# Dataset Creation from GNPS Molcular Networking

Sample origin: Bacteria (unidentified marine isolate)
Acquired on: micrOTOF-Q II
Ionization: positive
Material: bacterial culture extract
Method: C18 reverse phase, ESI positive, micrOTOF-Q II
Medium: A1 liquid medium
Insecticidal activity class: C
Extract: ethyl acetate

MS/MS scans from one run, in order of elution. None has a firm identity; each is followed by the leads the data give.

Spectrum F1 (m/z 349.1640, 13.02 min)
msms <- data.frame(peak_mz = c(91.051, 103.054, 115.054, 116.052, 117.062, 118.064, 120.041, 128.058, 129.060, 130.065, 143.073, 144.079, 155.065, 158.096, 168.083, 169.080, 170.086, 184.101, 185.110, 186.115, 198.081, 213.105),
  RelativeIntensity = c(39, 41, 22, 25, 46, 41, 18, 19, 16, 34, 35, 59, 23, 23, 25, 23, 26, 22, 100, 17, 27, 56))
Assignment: No confident formula. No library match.

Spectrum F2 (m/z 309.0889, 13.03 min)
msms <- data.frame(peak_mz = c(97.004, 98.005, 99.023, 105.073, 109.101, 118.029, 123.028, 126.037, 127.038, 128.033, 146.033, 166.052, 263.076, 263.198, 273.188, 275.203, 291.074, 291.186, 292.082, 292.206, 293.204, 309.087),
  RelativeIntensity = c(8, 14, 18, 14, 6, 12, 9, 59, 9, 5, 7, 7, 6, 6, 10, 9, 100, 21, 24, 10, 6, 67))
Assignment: Losses from the precursor: H2O to 291.074. Formula candidates: C12H18N2NaO4S+ (score 0.09, explains 72%). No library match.

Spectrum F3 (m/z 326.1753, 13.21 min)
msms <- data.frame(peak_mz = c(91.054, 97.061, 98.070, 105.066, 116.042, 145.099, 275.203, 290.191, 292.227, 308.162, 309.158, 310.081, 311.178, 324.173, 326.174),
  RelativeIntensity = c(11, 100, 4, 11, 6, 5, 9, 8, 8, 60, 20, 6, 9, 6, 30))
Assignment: Losses from the precursor: H2O to 308.162. Small ions: 91.054 C7H7+. Formula candidates: C12H28N3O5S+ (score 0.11, explains 48%). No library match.

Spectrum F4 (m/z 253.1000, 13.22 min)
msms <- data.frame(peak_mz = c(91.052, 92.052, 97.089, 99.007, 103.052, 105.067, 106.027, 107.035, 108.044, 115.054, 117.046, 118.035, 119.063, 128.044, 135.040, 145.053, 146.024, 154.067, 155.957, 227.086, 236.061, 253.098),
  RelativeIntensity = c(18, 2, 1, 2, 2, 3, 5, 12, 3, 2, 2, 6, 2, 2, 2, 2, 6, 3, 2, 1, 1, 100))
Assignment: Small ions: 115.054 C9H7+. No confident formula. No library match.

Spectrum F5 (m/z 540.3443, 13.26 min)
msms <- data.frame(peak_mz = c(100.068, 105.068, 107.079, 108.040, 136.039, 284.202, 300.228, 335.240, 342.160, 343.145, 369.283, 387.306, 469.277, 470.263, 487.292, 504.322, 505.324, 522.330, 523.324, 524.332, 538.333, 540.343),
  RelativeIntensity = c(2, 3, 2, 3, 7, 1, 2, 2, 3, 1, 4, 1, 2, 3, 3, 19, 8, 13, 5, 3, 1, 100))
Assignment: Losses from the precursor: H2O to 522.330, 2 H2O to 504.322. No confident formula. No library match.

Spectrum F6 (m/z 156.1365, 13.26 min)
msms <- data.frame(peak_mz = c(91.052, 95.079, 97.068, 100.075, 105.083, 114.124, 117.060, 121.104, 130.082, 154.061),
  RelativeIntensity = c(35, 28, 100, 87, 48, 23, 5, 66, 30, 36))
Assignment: Losses from the precursor: C2H2O to 114.124, C4H8 to 100.075. No confident formula. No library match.

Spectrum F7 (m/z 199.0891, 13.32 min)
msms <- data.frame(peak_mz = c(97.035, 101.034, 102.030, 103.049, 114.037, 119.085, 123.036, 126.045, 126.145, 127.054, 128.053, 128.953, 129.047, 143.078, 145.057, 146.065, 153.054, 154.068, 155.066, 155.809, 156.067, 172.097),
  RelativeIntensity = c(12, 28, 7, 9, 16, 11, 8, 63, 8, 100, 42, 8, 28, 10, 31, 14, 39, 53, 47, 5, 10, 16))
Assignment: Tentative composition C12H11N2O+. This spectrum alone may not be enough to confirm it. Much of the strong signal is not assigned to this ion.

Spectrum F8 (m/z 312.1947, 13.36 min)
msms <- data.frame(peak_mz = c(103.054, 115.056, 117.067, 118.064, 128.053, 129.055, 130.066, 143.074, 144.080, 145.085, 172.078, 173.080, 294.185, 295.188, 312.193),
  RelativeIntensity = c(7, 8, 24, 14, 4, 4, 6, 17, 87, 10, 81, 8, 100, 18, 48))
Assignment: Tentative composition C20H26NO2+. Confidence 0.63.
Peak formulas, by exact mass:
  312.193 precursor
  294.185 C20H24NO+ (H2O lost)
  144.080 C10H10N+
  130.066 C9H8N+
  118.064 C8H8N+
  103.054 C8H7+

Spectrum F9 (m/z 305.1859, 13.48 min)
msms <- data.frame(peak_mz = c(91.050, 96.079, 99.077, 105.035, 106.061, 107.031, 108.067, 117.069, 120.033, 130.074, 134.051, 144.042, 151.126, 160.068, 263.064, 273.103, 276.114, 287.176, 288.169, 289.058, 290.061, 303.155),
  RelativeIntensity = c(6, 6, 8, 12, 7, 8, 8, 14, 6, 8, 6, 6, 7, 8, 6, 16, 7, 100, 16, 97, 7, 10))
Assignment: Losses from the precursor: H2O to 287.176. No confident formula. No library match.

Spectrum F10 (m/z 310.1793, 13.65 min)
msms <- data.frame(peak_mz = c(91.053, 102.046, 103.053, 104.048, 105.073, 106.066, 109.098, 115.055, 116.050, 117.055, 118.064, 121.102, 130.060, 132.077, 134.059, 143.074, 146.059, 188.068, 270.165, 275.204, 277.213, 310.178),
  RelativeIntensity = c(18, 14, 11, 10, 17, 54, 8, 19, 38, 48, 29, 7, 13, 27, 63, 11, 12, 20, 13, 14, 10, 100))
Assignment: Tentative composition C20H24NO2+. Confidence 0.57.
Peak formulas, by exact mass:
  310.178 precursor
  188.068 C11H10NO2+
  146.059 C9H8NO+
  134.059 C8H8NO+
  121.102 C9H13+
  118.064 C8H8N+
  116.050 C8H6N+
  115.055 C9H7+
  106.066 C7H8N+
  104.048 C7H6N+
  103.053 C8H7+
  91.053 C7H7+

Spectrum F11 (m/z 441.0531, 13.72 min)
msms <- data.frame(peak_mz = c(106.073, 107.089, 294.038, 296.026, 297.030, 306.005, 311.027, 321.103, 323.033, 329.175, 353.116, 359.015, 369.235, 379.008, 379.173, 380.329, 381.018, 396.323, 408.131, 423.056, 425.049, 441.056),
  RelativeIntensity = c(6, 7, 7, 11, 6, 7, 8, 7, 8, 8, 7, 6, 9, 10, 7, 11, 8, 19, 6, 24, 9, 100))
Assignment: Tentative composition C18H13ClF3N4O4+. A better scan would help confirm this.

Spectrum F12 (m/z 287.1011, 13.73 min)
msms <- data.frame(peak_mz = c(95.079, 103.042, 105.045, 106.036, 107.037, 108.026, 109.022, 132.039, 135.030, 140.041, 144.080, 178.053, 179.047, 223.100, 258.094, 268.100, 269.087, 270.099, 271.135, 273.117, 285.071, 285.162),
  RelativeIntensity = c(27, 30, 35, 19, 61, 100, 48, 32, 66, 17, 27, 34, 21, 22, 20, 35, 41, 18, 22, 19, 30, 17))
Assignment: Losses from the precursor: H2O to 269.087, C6H12O6 to 107.037. No confident formula. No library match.

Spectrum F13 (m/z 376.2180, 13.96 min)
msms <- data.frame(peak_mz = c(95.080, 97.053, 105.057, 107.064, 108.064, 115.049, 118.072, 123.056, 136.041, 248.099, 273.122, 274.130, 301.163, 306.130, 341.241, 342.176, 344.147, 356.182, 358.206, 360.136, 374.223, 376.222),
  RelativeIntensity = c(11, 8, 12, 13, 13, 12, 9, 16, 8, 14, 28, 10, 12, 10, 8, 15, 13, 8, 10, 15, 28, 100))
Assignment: Losses from the precursor: H2O to 358.206. Small ions: 108.064 C3H10NO3+. No confident formula. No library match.

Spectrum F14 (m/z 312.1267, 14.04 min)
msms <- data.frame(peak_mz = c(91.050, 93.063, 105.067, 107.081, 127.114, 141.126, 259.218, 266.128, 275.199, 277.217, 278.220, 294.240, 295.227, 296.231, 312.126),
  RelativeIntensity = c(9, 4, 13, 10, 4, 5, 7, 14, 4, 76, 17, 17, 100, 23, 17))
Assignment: Tentative composition C12H18N5O5+. This spectrum alone may not be enough to confirm it. Much of the strong signal is not assigned to this ion.

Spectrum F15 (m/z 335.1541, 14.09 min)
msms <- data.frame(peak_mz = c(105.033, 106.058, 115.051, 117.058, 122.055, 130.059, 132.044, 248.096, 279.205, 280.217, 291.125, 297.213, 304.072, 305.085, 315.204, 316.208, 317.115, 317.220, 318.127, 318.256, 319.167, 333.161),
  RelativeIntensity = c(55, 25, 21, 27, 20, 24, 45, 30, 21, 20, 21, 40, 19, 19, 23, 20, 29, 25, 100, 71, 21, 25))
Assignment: Losses from the precursor: NH3 to 318.127. No confident formula. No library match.

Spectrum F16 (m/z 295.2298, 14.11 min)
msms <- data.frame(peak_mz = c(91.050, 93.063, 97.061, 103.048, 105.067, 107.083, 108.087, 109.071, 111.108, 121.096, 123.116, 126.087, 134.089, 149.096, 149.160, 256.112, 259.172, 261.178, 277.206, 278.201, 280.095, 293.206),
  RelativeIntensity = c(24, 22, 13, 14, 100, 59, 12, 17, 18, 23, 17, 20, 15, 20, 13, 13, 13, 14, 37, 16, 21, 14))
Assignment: Tentative composition C18H31O3+. A better scan would help confirm this. Much of the strong signal is not assigned to this ion.

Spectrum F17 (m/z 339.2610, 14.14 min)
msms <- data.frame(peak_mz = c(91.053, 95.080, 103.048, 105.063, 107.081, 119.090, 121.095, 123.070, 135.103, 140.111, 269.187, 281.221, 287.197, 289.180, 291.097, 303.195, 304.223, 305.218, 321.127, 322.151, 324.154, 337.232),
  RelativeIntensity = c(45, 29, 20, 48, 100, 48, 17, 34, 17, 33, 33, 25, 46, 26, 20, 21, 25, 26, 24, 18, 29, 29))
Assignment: Losses from the precursor: H2O + NH3 to 304.223. Small ions: 121.095 C4H13N2O2+, 103.048 C3H7N2O2+. No confident formula. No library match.

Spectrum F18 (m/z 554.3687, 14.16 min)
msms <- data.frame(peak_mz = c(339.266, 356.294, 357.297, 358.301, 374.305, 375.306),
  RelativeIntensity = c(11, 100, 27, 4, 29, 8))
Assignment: Likely formula C30H51NO8 ([M+H]+, ion C30H52NO8+). Confidence 0.76.
Peak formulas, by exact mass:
  374.305 C24H40NO2+
  356.294 C24H38NO+

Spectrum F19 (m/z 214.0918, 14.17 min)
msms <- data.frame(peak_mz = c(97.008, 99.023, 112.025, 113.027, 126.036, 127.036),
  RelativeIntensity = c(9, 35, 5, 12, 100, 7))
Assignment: Formula candidates: C10H16NO2S+ (score 0.12, explains 56%). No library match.

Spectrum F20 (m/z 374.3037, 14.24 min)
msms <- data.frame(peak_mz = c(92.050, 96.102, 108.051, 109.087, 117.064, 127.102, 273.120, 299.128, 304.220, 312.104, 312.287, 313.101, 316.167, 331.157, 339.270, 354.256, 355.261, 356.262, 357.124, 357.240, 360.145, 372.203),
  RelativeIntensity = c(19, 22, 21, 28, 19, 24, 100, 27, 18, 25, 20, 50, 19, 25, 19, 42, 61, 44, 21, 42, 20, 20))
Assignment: Small ions: 117.064 C4H9N2O2+. No confident formula. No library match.

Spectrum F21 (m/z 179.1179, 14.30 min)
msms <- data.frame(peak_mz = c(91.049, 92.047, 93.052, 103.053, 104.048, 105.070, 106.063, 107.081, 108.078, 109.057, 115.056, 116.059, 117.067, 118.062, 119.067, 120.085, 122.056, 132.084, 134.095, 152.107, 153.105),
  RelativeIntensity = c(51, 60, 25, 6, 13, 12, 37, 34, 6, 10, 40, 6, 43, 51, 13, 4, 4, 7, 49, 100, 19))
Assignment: Ion formula C10H15N2O+; adduct and structure open. Much of the strong signal is not assigned to this ion.

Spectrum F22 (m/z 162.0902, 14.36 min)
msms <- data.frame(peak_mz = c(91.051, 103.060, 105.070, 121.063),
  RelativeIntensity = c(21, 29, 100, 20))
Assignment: Tentative composition C10H12NO+. Confidence 0.51.
Peak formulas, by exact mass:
  121.063 C8H9O+ (C2H3N lost)
  105.070 C8H9+ (C2H3NO lost)
